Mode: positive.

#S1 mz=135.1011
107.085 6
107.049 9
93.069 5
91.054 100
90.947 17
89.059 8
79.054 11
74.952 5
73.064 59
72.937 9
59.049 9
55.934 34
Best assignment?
Ion formula C6H15O3+; adduct and structure open. Some main peaks are unassigned, so the spectrum may be mixed. Observed at 104 s.

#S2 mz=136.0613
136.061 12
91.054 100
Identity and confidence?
Best ion formula, uncertain: C5H6N5+. This scan alone may not settle the call. Some main peaks are unassigned, so the spectrum may be mixed. Observed at 104 s.

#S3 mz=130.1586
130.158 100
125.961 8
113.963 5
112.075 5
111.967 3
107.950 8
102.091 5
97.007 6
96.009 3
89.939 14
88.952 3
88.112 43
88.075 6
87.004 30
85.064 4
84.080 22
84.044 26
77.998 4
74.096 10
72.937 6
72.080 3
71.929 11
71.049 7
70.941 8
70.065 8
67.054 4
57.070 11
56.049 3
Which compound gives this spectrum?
Best ion formula, uncertain: C8H20N+. Observed at 105 s.

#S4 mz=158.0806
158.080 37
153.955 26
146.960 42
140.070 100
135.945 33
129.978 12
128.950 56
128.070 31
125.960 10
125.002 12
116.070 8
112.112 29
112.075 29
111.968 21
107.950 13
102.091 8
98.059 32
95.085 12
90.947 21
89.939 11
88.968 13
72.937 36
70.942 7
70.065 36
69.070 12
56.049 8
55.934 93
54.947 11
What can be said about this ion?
Likely N-acetylproline, CC(=O)N1CCCC1C(=O)O (C7H11NO3, [M+H]+). Some main peaks are unassigned, so the spectrum may be mixed. Observed at 105 s.

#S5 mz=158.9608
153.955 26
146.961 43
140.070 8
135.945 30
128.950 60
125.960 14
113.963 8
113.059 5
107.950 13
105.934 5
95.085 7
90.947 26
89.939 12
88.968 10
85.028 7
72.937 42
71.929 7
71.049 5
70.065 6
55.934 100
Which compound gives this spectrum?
Likely inorganic or metal-containing ion. Estimated probability 0.80. Observed at 105 s.

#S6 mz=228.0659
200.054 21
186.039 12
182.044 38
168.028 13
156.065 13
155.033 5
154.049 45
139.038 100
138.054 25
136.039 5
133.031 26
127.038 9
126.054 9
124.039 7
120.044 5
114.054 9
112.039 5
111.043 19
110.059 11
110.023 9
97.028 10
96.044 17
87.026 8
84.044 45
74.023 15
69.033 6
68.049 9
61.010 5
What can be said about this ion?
Small ions: 110.023 C5H4NO2+, 74.023 C2H4NO2+. Tentative formulas, best first: C13H10NO3+ (score 0.44, explains 74%). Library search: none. Observed at 106 s.

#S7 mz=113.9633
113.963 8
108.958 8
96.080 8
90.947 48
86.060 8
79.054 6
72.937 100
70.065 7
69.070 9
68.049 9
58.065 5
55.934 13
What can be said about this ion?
Reads as iron adduct ion (FeC2H4NO+). Estimated probability 0.97. Observed at 106 s.

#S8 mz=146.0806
146.080 100 C6H12NO3+ precursor
128.917 1
128.070 4 C6H10NO2+ (loss of H2O)
128.049 1
123.964 4
118.967 3
118.085 2 C5H12NO2+ (loss of CO)
118.065 10
116.070 6 C5H10NO2+ (loss of CH2O)
100.075 14 C5H10NO+ (loss of CH2O2)
100.021 3
98.060 2 C5H8NO+ (loss of CH4O2)
91.054 4
87.044 2 C4H7O2+ (loss of C2H5NO)
86.096 1
86.060 8 C4H8NO+ (loss of C2H4O2)
84.043 1 C4H6NO+ (loss of C2H6O2)
82.065 4 C5H8N+ (loss of CH2O2 + H2O)
81.940 1
80.049 1 C5H6N+ (loss of CH6O3)
72.080 4 C4H10N+ (loss of C2H2O3)
72.044 2 C3H6NO+ (loss of C3H6O2)
70.065 2 C4H8N+ (loss of C2H4O3)
69.033 2 C4H5O+ (loss of C2H7NO2)
58.065 1 C3H8N+ (loss of C3H4O3)
57.033 12 C3H5O+ (loss of C3H7NO2)
56.049 3 C3H6N+ (loss of C3H6O3)
55.934 2
What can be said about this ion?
C6H12NO3+; most likely C6H11NO3 as [M+H]+. No structure assigned. Estimated probability 0.77. Observed at 106 s.

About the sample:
Organism or sample type: Mus musculus
Acquired on: Q Exactive
Method: Q Exactive
Material: feces
Strain: C57BL/6J
Dataset: Hyperglycemic Gut Antibiotic Resilience
Tags: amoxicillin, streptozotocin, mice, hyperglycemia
